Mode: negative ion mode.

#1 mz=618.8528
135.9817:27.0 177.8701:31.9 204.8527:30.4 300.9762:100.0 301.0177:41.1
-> Likely inorganic or metal-containing ion. (p = 0.65). Elutes at 11.5 min. CE 40.

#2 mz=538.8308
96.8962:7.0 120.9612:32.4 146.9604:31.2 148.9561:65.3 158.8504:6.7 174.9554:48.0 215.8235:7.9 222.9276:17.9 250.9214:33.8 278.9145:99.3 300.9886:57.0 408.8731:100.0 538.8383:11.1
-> Likely inorganic or metal-containing ion. (p = 0.80). Elutes at 11.7 min. CE 40.

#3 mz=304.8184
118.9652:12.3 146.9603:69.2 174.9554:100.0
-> Likely inorganic or metal-containing ion. (p = 0.80) The spectrum may be mixed. Elutes at 11.8 min. CE 40.

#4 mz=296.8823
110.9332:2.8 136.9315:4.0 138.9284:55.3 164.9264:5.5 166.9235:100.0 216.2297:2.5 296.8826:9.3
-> Likely inorganic or metal-containing ion. (p = 0.65). Elutes at 11.8 min. CE 40.

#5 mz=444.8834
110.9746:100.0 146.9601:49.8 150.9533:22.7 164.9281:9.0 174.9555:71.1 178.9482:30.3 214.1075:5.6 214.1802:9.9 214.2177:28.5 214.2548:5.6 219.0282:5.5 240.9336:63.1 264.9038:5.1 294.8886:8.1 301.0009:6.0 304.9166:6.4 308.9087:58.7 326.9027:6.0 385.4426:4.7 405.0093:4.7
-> Likely inorganic or metal-containing ion. (p = 0.80) The spectrum may be mixed. Elutes at 11.9 min. CE 40.

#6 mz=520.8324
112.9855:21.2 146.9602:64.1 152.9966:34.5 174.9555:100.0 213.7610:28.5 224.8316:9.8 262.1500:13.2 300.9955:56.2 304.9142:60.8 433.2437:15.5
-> Likely inorganic or metal-containing ion. (p = 0.80) The spectrum may be mixed. Elutes at 12.0 min. CE 40.

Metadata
Species: Triticum aestivum
Instrument: Thermo Q Exactive HF-X Orbitrap
Preparation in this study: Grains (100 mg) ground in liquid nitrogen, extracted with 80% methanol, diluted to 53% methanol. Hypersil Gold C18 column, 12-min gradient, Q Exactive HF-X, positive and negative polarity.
This injection: method: negative polarity, C18; extract: 80% methanol; strain: Zhengmai 7698; material: grain; sample source: wheat grains
Project: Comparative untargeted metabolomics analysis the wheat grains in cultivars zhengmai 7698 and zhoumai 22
